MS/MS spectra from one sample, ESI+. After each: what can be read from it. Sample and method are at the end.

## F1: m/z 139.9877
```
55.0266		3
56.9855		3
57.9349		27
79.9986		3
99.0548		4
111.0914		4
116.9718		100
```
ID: Likely inorganic or metal-containing ion. This scan alone may not settle the call. Retention 6.3 min.

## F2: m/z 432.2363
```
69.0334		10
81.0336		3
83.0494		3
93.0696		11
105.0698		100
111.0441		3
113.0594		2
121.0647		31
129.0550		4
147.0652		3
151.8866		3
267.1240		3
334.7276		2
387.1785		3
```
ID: Best ion formula, uncertain: C24H34NO6+. Retention 6.3 min.
Annotated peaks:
- 69.0334 C4H5O+
- 93.0696 C7H9+
- 105.0698 C8H9+
- 121.0647 C8H9O+

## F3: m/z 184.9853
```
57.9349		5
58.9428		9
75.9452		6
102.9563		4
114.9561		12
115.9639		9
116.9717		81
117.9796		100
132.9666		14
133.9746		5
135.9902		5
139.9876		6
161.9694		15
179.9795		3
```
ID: Likely inorganic or metal-containing ion. Retention 6.3 min.

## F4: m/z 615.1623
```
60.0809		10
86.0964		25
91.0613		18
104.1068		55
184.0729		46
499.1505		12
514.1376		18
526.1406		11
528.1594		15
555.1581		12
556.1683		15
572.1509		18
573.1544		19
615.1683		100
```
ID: Fragments with one fitting formula: 104.1068 C5H14NO+, 86.0964 C5H12N+, 60.0809 C3H10N+. Possible markers: 104.1068 (choline). Retention 6.3 min.

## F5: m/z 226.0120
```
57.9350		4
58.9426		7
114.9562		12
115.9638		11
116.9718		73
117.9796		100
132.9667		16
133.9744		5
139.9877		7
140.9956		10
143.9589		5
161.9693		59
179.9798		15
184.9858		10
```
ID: Likely inorganic or metal-containing ion. Retention 6.3 min.

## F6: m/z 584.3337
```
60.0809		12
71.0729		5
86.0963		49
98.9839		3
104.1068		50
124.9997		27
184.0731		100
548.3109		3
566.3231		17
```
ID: Tentatively the lipid LPC 22:6;O (C30H50NO8P, [M+H]+). Retention 6.3 min.
Annotated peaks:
- 60.0809 C3H10N+
- 86.0963 C5H12N+
- 104.1068 C5H14NO+
- 124.9997 C2H6O4P+
- 184.0731 C5H15NO4P+
- 566.3231 C30H49NO7P+ loss of H2O

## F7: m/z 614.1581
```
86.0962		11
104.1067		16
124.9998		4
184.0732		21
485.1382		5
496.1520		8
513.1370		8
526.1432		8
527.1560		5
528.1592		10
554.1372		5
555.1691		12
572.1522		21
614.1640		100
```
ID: Mass differences fit C2H4O2 to 554.1372, C3H2O3 to 528.1592. Fragments with one fitting formula: 104.1067 C5H14NO+, 86.0962 C5H12N+. Possible markers: 104.1067 (choline). Ranked ion formulas (unconfirmed): C26H29N3NaO13+, score 0.16. Retention 6.3 min.

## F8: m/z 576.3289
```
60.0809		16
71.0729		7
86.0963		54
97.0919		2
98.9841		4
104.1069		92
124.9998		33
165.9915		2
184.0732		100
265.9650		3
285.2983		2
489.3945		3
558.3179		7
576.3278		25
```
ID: Ion C28H51NO9P+, likely [M+H]+ of C28H50NO9P; structure open. Retention 6.3 min.
Annotated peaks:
- 60.0809 C3H10N+
- 86.0963 C5H12N+
- 98.9841 H4O4P+
- 104.1069 C5H14NO+
- 124.9998 C2H6O4P+
- 184.0732 C5H15NO4P+
- 558.3179 C28H49NO8P+ loss of H2O
- 576.3278 precursor

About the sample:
Species: Mus musculus
Mass spectrometer: Q Exactive
Extract: 70% methanol
Material: blood serum
Genotype: wild type
Project: BAAT knockout mouse metabolome
